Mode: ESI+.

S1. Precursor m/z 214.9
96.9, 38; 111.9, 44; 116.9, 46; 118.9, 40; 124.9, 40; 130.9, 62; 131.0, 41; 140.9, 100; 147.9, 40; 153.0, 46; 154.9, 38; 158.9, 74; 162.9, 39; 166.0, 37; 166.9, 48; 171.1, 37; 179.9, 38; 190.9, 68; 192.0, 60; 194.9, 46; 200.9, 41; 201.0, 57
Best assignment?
Likely inorganic or metal-containing ion. tR 800 s.

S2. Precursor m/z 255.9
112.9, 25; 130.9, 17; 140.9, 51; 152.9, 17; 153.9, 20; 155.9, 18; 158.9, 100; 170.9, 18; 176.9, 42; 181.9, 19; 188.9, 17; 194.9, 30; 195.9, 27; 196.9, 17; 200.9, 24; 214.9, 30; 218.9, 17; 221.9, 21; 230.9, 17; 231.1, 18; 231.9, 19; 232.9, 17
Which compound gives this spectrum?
Likely inorganic or metal-containing ion. tR 800 s.

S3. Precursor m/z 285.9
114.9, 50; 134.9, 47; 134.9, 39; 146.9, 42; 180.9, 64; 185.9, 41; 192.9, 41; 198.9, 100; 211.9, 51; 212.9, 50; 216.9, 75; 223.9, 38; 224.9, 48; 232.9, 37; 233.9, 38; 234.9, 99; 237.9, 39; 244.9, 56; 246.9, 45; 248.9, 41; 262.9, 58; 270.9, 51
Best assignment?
Likely inorganic or metal-containing ion. tR 802 s.

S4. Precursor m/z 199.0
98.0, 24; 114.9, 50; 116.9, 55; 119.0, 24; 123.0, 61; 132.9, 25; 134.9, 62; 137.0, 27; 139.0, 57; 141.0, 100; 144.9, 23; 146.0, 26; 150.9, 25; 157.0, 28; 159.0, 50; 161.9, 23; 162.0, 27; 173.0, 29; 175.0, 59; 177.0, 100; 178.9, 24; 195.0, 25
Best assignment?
Likely inorganic or metal-containing ion. tR 802 s.

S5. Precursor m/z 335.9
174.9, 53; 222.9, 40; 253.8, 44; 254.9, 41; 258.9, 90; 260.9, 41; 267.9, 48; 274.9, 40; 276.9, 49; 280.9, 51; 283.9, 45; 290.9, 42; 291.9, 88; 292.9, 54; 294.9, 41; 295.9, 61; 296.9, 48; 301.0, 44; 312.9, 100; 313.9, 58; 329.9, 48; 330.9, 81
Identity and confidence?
Likely inorganic or metal-containing ion. tR 804 s.

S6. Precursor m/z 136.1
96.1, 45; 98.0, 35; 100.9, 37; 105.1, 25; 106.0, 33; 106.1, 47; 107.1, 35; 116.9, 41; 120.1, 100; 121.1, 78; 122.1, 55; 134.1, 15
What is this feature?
Ion formula C9H14N+; adduct and structure open. tR 805 s.

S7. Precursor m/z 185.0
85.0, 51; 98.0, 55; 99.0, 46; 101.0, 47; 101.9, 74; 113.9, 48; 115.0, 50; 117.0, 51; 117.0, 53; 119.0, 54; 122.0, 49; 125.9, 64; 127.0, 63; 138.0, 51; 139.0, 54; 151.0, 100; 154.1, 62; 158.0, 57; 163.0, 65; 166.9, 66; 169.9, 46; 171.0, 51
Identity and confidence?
Likely inorganic or metal-containing ion. tR 805 s.

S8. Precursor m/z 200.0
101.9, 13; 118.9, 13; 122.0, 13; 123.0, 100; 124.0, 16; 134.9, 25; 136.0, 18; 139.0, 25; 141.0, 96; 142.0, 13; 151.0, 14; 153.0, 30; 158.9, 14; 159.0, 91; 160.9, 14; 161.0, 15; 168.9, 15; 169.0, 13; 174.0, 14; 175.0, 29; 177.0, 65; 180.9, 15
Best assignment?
Likely inorganic or metal-containing ion. tR 806 s.

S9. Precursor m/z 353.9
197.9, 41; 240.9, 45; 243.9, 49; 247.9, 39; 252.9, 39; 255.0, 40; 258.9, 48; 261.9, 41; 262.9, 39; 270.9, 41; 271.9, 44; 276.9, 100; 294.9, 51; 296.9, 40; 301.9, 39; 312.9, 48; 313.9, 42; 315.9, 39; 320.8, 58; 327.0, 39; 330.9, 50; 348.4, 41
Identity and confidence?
Likely inorganic or metal-containing ion. tR 808 s.

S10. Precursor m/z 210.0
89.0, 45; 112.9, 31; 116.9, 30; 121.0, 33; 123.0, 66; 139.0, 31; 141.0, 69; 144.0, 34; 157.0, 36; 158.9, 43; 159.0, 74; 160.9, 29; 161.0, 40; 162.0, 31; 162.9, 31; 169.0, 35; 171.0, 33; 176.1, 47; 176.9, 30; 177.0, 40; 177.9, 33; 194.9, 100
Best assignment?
Likely inorganic or metal-containing ion. tR 810 s.

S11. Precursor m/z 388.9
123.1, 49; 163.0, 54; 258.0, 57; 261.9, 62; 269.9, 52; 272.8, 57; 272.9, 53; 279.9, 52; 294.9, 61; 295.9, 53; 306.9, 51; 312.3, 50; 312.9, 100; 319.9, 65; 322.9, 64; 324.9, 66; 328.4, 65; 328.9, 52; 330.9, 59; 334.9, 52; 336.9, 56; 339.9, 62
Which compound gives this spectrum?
Likely inorganic or metal-containing ion. tR 810 s.

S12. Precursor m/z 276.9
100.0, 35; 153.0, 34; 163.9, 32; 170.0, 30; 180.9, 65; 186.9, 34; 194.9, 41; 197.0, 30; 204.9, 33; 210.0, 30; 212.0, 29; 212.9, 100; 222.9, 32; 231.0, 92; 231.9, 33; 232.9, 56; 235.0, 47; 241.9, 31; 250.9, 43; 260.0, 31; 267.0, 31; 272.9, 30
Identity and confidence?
Likely inorganic or metal-containing ion. tR 810 s.

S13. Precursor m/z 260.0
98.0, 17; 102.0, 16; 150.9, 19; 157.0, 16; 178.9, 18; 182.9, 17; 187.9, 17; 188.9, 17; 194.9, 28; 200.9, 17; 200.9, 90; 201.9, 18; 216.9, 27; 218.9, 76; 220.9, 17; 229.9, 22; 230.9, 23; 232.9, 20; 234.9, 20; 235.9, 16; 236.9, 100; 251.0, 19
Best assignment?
Likely inorganic or metal-containing ion. tR 812 s.

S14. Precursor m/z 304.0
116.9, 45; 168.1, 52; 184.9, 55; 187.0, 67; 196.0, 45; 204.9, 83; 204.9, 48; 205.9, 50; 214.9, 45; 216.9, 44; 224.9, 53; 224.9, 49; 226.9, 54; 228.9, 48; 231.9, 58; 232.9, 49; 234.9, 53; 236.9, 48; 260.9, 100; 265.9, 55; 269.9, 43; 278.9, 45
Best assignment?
Likely inorganic or metal-containing ion. tR 813 s.

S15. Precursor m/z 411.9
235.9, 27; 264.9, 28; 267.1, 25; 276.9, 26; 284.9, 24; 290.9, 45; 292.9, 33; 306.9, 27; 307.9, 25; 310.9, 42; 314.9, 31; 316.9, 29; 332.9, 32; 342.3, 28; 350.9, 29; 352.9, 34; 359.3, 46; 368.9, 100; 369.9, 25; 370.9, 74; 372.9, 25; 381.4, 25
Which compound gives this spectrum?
Likely inorganic or metal-containing ion. tR 817 s.

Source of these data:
Organism: Homo sapiens
Instrument: maXis
Preparation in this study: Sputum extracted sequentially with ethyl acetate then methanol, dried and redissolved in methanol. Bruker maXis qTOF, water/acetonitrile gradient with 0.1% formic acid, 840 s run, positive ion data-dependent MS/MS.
Clinical group: cystic fibrosis
Extract: ethyl acetate then methanol
Material: sputum
Method: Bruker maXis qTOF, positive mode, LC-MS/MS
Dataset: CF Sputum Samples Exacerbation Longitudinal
Tags: cystic fibrosis, sputum
